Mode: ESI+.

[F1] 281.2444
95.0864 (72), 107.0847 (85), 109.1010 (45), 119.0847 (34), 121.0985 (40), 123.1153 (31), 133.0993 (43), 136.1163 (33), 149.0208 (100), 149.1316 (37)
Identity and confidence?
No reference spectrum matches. No confident formula. Retention time: 651 s.

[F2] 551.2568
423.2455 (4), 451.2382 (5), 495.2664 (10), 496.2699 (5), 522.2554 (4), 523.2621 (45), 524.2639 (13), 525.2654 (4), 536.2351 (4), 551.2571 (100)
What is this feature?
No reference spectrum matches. Formula candidates: C22H39N4O12+, score 0.09. Precursor loses CO to 523.2621. Retention time: 654 s.

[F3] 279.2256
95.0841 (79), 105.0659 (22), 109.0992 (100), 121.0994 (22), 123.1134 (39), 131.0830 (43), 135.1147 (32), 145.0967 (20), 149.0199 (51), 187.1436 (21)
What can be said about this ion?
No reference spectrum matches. No confident formula. Retention time: 671 s.

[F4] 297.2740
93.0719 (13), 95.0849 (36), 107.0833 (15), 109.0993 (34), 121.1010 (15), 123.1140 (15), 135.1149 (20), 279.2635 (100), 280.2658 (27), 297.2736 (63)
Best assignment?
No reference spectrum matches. No confident formula. Precursor loses H2O to 279.2635. Fragments with one fitting formula: 93.0719 C7H9+. Retention time: 682 s.

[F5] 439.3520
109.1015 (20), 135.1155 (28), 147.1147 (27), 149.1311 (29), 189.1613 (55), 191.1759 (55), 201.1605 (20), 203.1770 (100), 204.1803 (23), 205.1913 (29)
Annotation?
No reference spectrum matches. Formula candidates: C25H47N2O4+, score 0.54. If right, neutral C25H46N2O4, [M+H]+. If C25H47N2O4+: peaks explained: 205.1913 C10H25N2O2+, 203.1770 C10H23N2O2+, 201.1605 C10H21N2O2+, 191.1759 C9H23N2O2+, 189.1613 C9H21N2O2+, 147.1147 C6H15N2O2+, 135.1155 C10H15+, 109.1015 C8H13+. Retention time: 691 s.

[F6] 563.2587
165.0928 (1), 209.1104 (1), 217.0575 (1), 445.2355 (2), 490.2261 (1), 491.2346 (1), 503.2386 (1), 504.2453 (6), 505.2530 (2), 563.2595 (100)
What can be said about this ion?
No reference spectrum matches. No confident formula. Precursor loses C2H4O2 to 503.2386. Retention time: 693 s.

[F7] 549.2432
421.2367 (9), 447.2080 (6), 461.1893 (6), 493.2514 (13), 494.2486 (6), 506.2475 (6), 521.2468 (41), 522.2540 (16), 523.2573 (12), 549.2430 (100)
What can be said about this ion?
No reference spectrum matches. No confident formula. Precursor loses CO to 521.2468. Retention time: 694 s.

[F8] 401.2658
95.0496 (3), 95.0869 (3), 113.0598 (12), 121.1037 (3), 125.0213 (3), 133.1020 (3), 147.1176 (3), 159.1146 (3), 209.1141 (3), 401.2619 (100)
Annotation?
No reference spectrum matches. Formula candidates: C20H37N2O6+, score 0.22. Fragments with one fitting formula: 95.0869 C7H11+. Retention time: 696 s.

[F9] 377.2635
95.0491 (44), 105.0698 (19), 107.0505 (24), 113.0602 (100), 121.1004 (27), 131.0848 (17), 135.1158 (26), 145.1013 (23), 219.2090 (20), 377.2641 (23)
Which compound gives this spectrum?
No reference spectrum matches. Formula candidates: C18H37N2O6+, score 0.13. Retention time: 700 s.

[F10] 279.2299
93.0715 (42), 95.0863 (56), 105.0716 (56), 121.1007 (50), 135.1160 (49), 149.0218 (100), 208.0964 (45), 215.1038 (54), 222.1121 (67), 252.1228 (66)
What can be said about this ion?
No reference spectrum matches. No confident formula. Retention time: 700 s.

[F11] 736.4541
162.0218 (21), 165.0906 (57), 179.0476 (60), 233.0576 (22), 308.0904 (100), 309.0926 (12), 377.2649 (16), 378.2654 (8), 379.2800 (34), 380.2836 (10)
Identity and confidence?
Ion C39H66N3O8S+, likely [M+H]+ of C39H65N3O8S; structure open. Retention time: 707 s.
Assigned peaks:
- m/z 162.0218 C5H8NO3S+
- m/z 165.0906 C10H13O2+

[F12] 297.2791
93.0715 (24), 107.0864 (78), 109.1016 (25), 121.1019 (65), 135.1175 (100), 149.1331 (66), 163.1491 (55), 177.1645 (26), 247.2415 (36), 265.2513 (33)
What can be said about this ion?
A weak lead: FA 18:1 methyl ester, C19H36O2, [M+H]+. Retention time: 716 s.
Assigned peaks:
- m/z 93.0715 C7H9+
- m/z 107.0864 C8H11+
- m/z 109.1016 C8H13+
- m/z 121.1019 C9H13+
- m/z 135.1175 C10H15+
- m/z 149.1331 C11H17+
- m/z 163.1491 C12H19+
- m/z 247.2415 C18H31+
- m/z 265.2513 C18H33O+

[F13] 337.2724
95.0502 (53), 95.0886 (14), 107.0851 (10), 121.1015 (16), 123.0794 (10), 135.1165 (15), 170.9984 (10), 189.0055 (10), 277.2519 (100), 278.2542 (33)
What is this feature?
Ion C19H38NaO3+, likely [M+Na]+ of C19H38O3; structure open. Class: Fatty Acyls. Another ion of the same compound would help confirm this. Retention time: 720 s.
Assigned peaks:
- m/z 95.0502 C6H7O+
- m/z 121.1015 C9H13+
- m/z 277.2519 C17H34NaO+

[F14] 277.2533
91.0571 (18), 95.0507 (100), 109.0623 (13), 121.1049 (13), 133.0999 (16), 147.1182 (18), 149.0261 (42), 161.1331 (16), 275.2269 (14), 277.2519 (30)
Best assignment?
Best ion formula, uncertain: C19H33O+. Retention time: 721 s.
Assigned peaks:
- m/z 95.0507 C6H7O+
- m/z 133.0999 C10H13+
- m/z 147.1182 C11H15+
- m/z 161.1331 C12H17+
- m/z 277.2519 C19H33O+ precursor
Possible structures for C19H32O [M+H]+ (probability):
- 5alpha-Androstan-17beta-ol, CC12CCC3C(CCC4CCCCC43C)C1CCC2O (0.14)
- 5-(1-hydroxybutan-2-yl)isolongifol-5-ene, CCC(CO)C1=C2C(C)(C)C3CCC2(C3)C(C)(C)CC1 (0.08)
- 1-decoxy-4-propan-2-ylbenzene, CCCCCCCCCCOc1ccc(C(C)C)cc1 (0.07)
- not listed (0.71)

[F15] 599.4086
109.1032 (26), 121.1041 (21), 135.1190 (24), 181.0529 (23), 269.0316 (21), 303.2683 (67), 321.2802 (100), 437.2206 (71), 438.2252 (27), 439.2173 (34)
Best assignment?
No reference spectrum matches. No confident formula. Fragments with one fitting formula: 135.1190 C10H15+, 109.1032 C8H13+. Retention time: 722 s.

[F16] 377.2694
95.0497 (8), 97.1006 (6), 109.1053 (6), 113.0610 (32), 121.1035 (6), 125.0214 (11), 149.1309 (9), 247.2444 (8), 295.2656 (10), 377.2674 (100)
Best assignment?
Best ion formula, uncertain: C23H37O4+. A better scan would help confirm this. Retention time: 726 s.
Assigned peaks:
- m/z 95.0497 C6H7O+
- m/z 97.1006 C7H13+
- m/z 113.0610 C6H9O2+
- m/z 247.2444 C18H31+
- m/z 295.2656 C19H35O2+
- m/z 377.2674 C23H37O4+ precursor
Possible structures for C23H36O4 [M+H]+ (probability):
- CC(=O)OC1CCC2(C)C(CCC3C2CCC2(C)C(OC(C)=O)CCC32)C1 (0.09)
- CC12CCCCC1CCC1C2CCC2(C)C(OC(=O)CCC(=O)O)CCC12 (0.05)
- C=C1CCCC2C1(COC(C)=O)C(C)CC(C)C2(C)C1CC2CCOC2O1 (0.03)
- not listed (0.83)

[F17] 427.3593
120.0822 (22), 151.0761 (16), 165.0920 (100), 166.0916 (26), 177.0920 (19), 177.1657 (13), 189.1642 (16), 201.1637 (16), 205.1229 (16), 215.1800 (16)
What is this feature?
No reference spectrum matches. Formula candidates: C29H47O2+, score 0.87; C24H47N2O4+, score 0.13. If C29H47O2+: assigned ions: 215.1800 C16H23+, 205.1229 C13H17O2+, 201.1637 C15H21+, 189.1642 C14H21+, 177.1657 C13H21+, 177.0920 C11H13O2+, 165.0920 C10H13O2+, 151.0761 C9H11O2+. Retention time: 728 s.

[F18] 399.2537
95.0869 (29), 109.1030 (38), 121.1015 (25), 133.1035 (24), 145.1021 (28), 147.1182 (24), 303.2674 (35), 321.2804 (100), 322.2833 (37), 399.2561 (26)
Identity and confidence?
Best ion formula, uncertain: C23H36NaO4+. Another ion of the same compound would help confirm this. Retention time: 730 s.
Assigned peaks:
- m/z 95.0869 C7H11+
- m/z 109.1030 C8H13+
- m/z 121.1015 C9H13+
- m/z 133.1035 C10H13+
- m/z 145.1021 C11H13+
- m/z 147.1182 C11H15+
- m/z 399.2561 C23H36NaO4+ precursor

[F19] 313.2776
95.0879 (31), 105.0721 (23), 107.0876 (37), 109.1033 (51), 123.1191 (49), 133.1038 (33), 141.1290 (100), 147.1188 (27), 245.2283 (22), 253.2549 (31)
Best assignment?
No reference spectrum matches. Formula candidates: C19H37O3+, score 0.31. Precursor loses C2H4O2 to 253.2549. Fragments with one fitting formula: 123.1191 C9H15+, 109.1033 C8H13+, 107.0876 C8H11+. Retention time: 736 s.

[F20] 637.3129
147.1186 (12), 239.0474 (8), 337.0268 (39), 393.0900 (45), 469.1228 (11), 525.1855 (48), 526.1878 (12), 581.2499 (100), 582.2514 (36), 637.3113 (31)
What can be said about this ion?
Best ion formula, uncertain: C33H51O8P2+. Retention time: 736 s.
Assigned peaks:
- m/z 147.1186 C11H15+
- m/z 393.0900 C15H23O8P2+
- m/z 469.1228 C21H27O8P2+
- m/z 525.1855 C25H35O8P2+
- m/z 581.2499 C29H43O8P2+
- m/z 637.3113 C33H51O8P2+ precursor
Possible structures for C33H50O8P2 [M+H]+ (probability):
- CC(C)(C)c1ccc(OP2(=O)OCC3(CO2)COP(=O)(Oc2ccc(C(C)(C)C)cc2C(C)(C)C)OC3)c(C(C)(C)C)c1 (0.47)
- not listed (0.53)

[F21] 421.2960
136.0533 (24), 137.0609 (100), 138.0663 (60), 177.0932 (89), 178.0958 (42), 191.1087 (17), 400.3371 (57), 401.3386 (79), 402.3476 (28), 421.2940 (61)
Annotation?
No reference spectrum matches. No confident formula. Retention time: 744 s.

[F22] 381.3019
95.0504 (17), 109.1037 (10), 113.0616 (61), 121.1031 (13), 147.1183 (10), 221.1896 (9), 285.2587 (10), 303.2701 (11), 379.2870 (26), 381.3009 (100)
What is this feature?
Best ion formula, uncertain: C23H41O4+. Retention time: 744 s.
Assigned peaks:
- m/z 95.0504 C6H7O+
- m/z 113.0616 C6H9O2+
- m/z 121.1031 C9H13+
- m/z 147.1183 C11H15+
- m/z 221.1896 C15H25O+
- m/z 285.2587 C21H33+
- m/z 303.2701 C21H35O+
- m/z 381.3009 C23H41O4+ precursor

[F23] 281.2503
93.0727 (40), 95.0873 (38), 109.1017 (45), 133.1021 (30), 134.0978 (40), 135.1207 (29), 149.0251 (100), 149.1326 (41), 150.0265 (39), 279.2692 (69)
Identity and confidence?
Best ion formula, uncertain: C18H33O2+. Some main peaks are unassigned, so the spectrum may be mixed. Retention time: 745 s.

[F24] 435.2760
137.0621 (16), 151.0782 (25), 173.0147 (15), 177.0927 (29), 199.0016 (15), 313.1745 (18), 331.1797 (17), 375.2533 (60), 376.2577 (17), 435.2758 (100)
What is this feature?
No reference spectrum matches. No confident formula. Precursor loses C2H4O2 to 375.2533. Retention time: 746 s.

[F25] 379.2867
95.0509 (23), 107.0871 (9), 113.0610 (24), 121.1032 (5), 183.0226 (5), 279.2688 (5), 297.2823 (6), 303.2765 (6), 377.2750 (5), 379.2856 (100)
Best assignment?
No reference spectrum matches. Formula candidates: C23H39O4+, score 0.64. If C23H39O4+: peaks explained: 297.2823 C19H37O2+, 279.2688 C19H35O+, 121.1032 C9H13+, 113.0610 C6H9O2+, 107.0871 C8H11+, 95.0509 C6H7O+. Retention time: 748 s.

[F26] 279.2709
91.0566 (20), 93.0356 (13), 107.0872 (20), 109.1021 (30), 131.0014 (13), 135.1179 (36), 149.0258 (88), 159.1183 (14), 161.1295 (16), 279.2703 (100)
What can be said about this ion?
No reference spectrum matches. No confident formula. Fragments with one fitting formula: 135.1179 C10H15+, 109.1021 C8H13+, 107.0872 C8H11+. Retention time: 751 s.

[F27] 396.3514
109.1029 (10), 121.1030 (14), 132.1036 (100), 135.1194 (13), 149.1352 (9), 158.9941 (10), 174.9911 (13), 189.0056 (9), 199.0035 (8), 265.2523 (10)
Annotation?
Best ion formula, uncertain: C24H46NO3+. Class: Carboxylic acids and derivatives. Retention time: 751 s.
Assigned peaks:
- m/z 109.1029 C8H13+
- m/z 121.1030 C9H13+
- m/z 132.1036 C6H14NO2+
- m/z 265.2523 C18H33O+

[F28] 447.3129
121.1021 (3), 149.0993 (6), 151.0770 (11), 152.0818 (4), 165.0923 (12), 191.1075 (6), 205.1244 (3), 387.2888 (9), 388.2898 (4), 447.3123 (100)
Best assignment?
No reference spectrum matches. No confident formula. Precursor loses C2H4O2 to 387.2888. Retention time: 752 s.

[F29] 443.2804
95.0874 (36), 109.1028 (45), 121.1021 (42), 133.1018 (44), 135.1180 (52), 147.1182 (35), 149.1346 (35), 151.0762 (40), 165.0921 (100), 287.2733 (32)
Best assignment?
Best ion formula, uncertain: C27H39O5+. A better scan would help confirm this. Retention time: 753 s.
Assigned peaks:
- m/z 95.0874 C7H11+
- m/z 109.1028 C8H13+
- m/z 121.1021 C9H13+
- m/z 133.1018 C10H13+
- m/z 135.1180 C10H15+
- m/z 147.1182 C11H15+
- m/z 149.1346 C11H17+
- m/z 151.0762 C9H11O2+
- m/z 165.0921 C10H13O2+
- m/z 287.2733 C21H35+

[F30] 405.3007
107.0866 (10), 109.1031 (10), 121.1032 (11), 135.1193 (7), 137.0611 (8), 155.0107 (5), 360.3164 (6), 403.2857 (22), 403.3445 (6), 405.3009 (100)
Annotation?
Best ion formula, uncertain: C25H41O4+. A better scan would help confirm this. Retention time: 755 s.

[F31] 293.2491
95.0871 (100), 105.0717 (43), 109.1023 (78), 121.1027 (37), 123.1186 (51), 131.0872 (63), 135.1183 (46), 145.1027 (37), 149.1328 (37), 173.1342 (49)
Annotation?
A weak lead: FA 18:3 methyl ester, C19H32O2, [M+H]+. Retention time: 762 s.
Assigned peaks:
- m/z 95.0871 C7H11+
- m/z 105.0717 C8H9+
- m/z 109.1023 C8H13+
- m/z 121.1027 C9H13+
- m/z 123.1186 C9H15+
- m/z 131.0872 C10H11+
- m/z 135.1183 C10H15+
- m/z 145.1027 C11H13+
- m/z 149.1328 C11H17+

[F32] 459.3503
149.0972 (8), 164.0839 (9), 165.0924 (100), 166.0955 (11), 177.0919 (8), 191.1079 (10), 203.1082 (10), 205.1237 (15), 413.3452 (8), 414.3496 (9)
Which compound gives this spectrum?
Best ion formula, uncertain: C29H47O4+. A better scan would help confirm this. Retention time: 764 s.
Assigned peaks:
- m/z 149.0972 C10H13O+
- m/z 165.0924 C10H13O2+
- m/z 177.0919 C11H13O2+
- m/z 191.1079 C12H15O2+
- m/z 203.1082 C13H15O2+
- m/z 205.1237 C13H17O2+
- m/z 413.3452 C28H45O2+

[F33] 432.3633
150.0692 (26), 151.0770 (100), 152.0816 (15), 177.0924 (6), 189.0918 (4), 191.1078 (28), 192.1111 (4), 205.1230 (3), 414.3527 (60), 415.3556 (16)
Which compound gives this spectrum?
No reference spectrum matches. Formula candidates: C26H46N3O2+, score 0.39. Precursor loses H2O to 414.3527. Retention time: 765 s.

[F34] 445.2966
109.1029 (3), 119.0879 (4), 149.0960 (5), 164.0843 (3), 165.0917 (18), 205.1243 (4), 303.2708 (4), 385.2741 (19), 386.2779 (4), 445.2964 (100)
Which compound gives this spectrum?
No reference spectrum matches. No confident formula. Precursor loses C2H4O2 to 385.2741. Fragments with one fitting formula: 109.1029 C8H13+. Retention time: 767 s.

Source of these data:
Source: Homo sapiens
MS platform: maXis
Study design: MS/MS data were collected from human stool samples in a time course study.
Method: maXis instrument, MS/MS
Material: stool
Data set: Human Stool Study from Human Stool
Tags: Human, Time Course, Stool
